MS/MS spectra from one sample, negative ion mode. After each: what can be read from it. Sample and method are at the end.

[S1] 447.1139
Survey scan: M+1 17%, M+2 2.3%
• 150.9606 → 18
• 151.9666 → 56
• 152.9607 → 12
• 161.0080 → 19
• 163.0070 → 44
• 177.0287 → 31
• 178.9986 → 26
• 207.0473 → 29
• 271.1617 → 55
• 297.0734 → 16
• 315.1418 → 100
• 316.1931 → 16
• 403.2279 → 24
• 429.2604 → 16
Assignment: The ion is C18H23O13-. This scan alone may not settle the call. Some main peaks are unassigned, so the spectrum may be mixed. RT 31.3 min. Energy setting: 35.

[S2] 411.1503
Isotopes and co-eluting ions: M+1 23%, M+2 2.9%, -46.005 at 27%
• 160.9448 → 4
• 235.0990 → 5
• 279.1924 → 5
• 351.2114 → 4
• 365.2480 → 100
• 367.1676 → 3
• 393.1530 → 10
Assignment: The ion is C16H27O12-. This scan alone may not settle the call. Some main peaks are unassigned, so the spectrum may be mixed. RT 31.6 min. Energy setting: 35.

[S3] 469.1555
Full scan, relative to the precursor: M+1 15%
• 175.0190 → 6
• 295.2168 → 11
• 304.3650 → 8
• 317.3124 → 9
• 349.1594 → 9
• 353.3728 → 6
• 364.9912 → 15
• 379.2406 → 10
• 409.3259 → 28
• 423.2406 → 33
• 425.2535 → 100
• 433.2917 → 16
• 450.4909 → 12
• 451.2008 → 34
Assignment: Best ion formula, uncertain: C18H29O14-. This scan alone may not settle the call. Some main peaks are unassigned, so the spectrum may be mixed. RT 31.1 min. Energy setting: 35.

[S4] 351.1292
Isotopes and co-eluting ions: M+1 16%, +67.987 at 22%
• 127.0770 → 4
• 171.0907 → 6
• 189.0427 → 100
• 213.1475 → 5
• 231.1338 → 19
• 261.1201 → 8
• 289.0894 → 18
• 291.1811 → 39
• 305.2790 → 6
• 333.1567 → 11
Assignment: Best ion formula, uncertain: C14H23O10-. Another ion of the same compound would help confirm this. Some main peaks are unassigned, so the spectrum may be mixed. RT 31.6 min. Energy setting: 35.

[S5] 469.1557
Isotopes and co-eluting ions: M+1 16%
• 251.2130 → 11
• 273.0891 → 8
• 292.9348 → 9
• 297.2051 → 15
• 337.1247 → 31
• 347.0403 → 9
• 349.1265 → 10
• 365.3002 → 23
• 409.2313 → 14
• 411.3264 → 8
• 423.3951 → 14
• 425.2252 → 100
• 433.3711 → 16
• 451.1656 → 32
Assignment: Best ion formula, uncertain: C18H29O14-. This scan alone may not settle the call. Some main peaks are unassigned, so the spectrum may be mixed. RT 31.2 min. Energy setting: 35.

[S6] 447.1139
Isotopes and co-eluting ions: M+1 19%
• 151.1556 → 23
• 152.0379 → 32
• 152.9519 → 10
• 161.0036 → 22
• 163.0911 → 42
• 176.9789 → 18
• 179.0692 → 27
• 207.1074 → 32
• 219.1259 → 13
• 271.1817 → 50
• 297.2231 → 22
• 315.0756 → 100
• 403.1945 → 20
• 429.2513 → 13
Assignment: The ion is C18H23O13-. This scan alone may not settle the call. Some main peaks are unassigned, so the spectrum may be mixed. RT 31.2 min. Energy setting: 35.

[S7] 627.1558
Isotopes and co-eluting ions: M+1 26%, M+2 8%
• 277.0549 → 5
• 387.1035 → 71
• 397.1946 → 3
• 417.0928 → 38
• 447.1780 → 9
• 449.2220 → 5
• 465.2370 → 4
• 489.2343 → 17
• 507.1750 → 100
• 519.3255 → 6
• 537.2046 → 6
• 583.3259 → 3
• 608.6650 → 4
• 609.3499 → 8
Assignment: Best ion formula, uncertain: C27H31O17-. This scan alone may not settle the call. Some main peaks are unassigned, so the spectrum may be mixed. RT 31.5 min. Energy setting: 35.

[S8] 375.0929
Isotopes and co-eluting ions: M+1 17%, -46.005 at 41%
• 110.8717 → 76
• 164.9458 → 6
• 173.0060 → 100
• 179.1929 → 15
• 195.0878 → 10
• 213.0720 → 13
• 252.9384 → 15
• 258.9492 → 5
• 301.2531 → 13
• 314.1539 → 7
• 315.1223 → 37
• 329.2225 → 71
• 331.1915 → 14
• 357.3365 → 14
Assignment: Best ion formula, uncertain: C15H19O11-. Another ion of the same compound would help confirm this. Some main peaks are unassigned, so the spectrum may be mixed. RT 31.0 min. Energy setting: 35.

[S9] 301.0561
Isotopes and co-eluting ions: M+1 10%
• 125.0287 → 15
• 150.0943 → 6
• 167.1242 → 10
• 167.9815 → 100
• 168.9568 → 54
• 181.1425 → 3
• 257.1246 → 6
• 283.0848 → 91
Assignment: Reads as inorganic or metal-containing ion. RT 31.3 min. Energy setting: 35.

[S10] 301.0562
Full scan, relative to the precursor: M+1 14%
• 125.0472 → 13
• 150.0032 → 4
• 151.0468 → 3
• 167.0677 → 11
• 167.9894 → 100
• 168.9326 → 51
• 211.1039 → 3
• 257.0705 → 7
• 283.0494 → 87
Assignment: Reads as inorganic or metal-containing ion. This scan alone may not settle the call. RT 31.3 min. Energy setting: 35.

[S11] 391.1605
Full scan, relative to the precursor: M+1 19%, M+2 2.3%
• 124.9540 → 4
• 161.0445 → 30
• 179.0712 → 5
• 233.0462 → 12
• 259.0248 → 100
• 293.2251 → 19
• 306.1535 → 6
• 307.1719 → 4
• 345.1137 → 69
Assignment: The ion is C17H27O10-. This scan alone may not settle the call. Some main peaks are unassigned, so the spectrum may be mixed. RT 31.4 min. Energy setting: 35.

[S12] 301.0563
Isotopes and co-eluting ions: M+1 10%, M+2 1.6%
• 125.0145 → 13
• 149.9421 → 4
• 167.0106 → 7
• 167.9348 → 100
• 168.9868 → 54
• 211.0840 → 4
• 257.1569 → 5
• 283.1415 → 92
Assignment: The ion is C12H13O9-. This scan alone may not settle the call. Some main peaks are unassigned, so the spectrum may be mixed. RT 30.7 min. Energy setting: 35.

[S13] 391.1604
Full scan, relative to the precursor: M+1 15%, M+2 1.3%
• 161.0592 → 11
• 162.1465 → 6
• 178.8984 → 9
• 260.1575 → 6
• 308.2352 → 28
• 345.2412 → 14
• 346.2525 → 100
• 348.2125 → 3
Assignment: Best ion formula, uncertain: C17H27O10-. This scan alone may not settle the call. Some main peaks are unassigned, so the spectrum may be mixed. RT 31.7 min. Energy setting: 35.

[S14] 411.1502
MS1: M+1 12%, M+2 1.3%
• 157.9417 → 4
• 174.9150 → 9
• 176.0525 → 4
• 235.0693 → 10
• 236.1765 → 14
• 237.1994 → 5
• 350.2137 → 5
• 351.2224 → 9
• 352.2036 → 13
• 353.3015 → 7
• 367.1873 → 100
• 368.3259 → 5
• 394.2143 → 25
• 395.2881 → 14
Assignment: The ion is C16H27O12-. This scan alone may not settle the call. Some main peaks are unassigned, so the spectrum may be mixed. RT 30.8 min. Energy setting: 35.

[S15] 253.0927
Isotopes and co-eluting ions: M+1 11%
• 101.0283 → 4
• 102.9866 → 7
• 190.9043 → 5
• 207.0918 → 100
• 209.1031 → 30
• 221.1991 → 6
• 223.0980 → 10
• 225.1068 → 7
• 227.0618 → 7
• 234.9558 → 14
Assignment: Best ion formula, uncertain: C9H17O8-. Some main peaks are unassigned, so the spectrum may be mixed. RT 30.9 min. Energy setting: 35.

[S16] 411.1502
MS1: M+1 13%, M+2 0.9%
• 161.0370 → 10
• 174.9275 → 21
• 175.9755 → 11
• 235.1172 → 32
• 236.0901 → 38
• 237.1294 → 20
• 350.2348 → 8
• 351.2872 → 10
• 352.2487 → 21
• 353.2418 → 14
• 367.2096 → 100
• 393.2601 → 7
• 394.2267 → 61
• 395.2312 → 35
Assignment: The ion is C16H27O12-. This scan alone may not settle the call. Some main peaks are unassigned, so the spectrum may be mixed. RT 30.9 min. Energy setting: 35.

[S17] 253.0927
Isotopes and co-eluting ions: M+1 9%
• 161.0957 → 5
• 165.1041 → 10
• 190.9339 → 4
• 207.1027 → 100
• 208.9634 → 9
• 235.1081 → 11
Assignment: Best ion formula, uncertain: C9H17O8-. Some main peaks are unassigned, so the spectrum may be mixed. RT 31.4 min. Energy setting: 35.

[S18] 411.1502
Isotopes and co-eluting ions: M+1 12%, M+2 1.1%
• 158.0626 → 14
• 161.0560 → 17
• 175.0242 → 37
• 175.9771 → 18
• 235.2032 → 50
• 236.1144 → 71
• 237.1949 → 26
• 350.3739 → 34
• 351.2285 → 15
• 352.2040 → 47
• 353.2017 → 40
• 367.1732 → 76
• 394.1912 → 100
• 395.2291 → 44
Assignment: Best ion formula, uncertain: C16H27O12-. Some main peaks are unassigned, so the spectrum may be mixed. RT 30.9 min. Energy setting: 35.

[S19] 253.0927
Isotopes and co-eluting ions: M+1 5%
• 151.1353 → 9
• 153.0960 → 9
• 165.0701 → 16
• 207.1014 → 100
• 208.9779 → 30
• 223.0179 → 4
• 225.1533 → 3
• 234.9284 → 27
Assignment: Best ion formula, uncertain: C9H17O8-. Some main peaks are unassigned, so the spectrum may be mixed. RT 30.9 min. Energy setting: 35.

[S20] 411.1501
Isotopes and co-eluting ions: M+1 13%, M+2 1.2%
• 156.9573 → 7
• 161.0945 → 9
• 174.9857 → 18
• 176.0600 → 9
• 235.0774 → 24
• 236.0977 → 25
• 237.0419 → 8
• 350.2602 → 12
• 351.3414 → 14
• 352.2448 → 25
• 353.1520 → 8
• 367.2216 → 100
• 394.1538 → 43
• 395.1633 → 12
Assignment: The ion is C16H27O12-. This scan alone may not settle the call. Some main peaks are unassigned, so the spectrum may be mixed. RT 30.8 min. Energy setting: 35.

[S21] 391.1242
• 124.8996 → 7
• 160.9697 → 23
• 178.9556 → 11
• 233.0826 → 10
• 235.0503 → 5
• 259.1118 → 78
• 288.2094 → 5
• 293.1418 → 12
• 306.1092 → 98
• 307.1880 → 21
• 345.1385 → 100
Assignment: Best ion formula, uncertain: C16H23O11-. Another ion of the same compound would help confirm this. Some main peaks are unassigned, so the spectrum may be mixed. The spectrum may be mixed. RT 31.6 min. Energy setting: 35.

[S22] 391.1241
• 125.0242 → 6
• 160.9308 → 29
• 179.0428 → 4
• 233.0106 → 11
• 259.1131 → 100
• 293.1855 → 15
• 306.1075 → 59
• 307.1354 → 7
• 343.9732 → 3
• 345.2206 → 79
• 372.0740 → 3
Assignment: Best ion formula, uncertain: C16H23O11-. Another ion of the same compound would help confirm this. Some main peaks are unassigned, so the spectrum may be mixed. The spectrum may be mixed. RT 31.5 min. Energy setting: 35.

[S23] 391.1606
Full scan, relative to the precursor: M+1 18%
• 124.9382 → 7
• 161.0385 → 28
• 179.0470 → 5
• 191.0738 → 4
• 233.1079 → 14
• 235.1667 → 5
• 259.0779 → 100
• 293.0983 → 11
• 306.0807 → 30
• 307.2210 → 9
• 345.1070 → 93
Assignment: Best ion formula, uncertain: C17H27O10-. This scan alone may not settle the call. Some main peaks are unassigned, so the spectrum may be mixed. RT 31.5 min. Energy setting: 35.

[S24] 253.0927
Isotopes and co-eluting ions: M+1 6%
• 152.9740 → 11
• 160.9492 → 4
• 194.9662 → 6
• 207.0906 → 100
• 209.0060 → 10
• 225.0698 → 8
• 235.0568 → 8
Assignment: Best ion formula, uncertain: C9H17O8-. RT 31.4 min. Energy setting: 35.

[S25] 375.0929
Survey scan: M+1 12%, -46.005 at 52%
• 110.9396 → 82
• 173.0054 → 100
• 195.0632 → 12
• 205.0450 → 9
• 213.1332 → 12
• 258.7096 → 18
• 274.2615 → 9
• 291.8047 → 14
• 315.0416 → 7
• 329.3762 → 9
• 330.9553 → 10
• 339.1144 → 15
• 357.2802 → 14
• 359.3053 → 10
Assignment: Best ion formula, uncertain: C15H19O11-. Another ion of the same compound would help confirm this. Some main peaks are unassigned, so the spectrum may be mixed. RT 31.0 min. Energy setting: 35.

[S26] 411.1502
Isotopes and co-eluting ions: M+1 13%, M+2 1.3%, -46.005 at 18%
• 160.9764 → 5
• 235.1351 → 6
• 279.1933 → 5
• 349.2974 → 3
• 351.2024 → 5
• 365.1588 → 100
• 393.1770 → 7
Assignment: Best ion formula, uncertain: C16H27O12-. This scan alone may not settle the call. Some main peaks are unassigned, so the spectrum may be mixed. RT 31.7 min. Energy setting: 35.

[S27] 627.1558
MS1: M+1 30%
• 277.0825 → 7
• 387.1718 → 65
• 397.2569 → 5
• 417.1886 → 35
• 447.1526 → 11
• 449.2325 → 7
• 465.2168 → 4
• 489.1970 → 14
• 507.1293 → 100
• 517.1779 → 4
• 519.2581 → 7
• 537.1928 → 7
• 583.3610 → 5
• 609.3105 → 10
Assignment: Best ion formula, uncertain: C27H31O17-. This scan alone may not settle the call. Some main peaks are unassigned, so the spectrum may be mixed. RT 31.5 min. Energy setting: 35.

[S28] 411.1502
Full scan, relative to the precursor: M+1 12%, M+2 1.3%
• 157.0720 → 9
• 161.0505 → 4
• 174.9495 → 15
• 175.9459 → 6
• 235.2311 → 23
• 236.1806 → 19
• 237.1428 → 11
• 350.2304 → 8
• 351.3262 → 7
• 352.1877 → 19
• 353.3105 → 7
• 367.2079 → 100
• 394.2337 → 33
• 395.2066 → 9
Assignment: The ion is C16H27O12-. This scan alone may not settle the call. Some main peaks are unassigned, so the spectrum may be mixed. RT 30.8 min. Energy setting: 35.

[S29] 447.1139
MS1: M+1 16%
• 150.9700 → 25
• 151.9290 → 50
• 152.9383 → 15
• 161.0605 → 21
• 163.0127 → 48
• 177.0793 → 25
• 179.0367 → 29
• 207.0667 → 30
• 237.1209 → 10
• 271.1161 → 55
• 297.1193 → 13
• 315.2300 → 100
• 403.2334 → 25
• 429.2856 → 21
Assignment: The ion is C18H23O13-. This scan alone may not settle the call. Some main peaks are unassigned, so the spectrum may be mixed. RT 31.2 min. Energy setting: 35.

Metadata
Listed for the study as a whole: Petroselinum crispum, blank sample
Mass spectrometer: LTQ-FT (Thermo Fisher Scientific)
Sample metadata: organism: Petroselinum crispum; tissue: shoot; cultivar: Paramount; treatment: cultivation shelf grown
Dataset: LC-MS analysis of parsley
